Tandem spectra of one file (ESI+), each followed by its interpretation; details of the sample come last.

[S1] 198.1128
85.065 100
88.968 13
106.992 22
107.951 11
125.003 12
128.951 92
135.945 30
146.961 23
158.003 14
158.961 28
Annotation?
No annotation. Retention 1.1 min.

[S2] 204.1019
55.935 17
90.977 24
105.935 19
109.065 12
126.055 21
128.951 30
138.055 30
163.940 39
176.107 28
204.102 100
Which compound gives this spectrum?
Best ion formula, uncertain: C12H14NO2+. Retention 1.1 min.

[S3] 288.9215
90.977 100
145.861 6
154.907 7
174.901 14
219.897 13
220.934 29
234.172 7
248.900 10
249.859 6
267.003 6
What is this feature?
Likely inorganic or metal-containing ion. Retention 1.2 min.

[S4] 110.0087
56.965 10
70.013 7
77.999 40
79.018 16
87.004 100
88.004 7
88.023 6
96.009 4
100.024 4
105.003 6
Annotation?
Probably not a sample metabolite as such: magnesium adduct ion, MgC3H4NO2+. Retention 1.2 min.

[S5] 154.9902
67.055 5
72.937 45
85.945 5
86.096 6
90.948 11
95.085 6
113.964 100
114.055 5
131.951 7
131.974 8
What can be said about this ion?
Likely inorganic or metal-containing ion. Retention 1.2 min.

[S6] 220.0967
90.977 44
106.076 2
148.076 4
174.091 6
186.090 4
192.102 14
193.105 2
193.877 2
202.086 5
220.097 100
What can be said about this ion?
Best ion formula, uncertain: C12H14NO3+. Retention 1.2 min.

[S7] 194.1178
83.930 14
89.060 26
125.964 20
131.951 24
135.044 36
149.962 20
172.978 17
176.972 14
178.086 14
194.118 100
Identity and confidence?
Composition C11H16NO2+; not identified further. This scan alone may not settle the call. Retention 1.2 min.

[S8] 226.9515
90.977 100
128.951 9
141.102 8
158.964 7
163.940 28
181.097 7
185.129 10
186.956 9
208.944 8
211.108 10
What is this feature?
Likely inorganic or metal-containing ion. Retention 1.3 min.

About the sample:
MS platform: Q Exactive
Preparation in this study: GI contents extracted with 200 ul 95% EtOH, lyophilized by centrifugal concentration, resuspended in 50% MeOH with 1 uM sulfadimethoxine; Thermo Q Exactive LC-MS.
Sample metadata: run type: pooled QC
Study: Mice GI lumen contents
Tags: Metabolomics, Mice, Mice GI contents
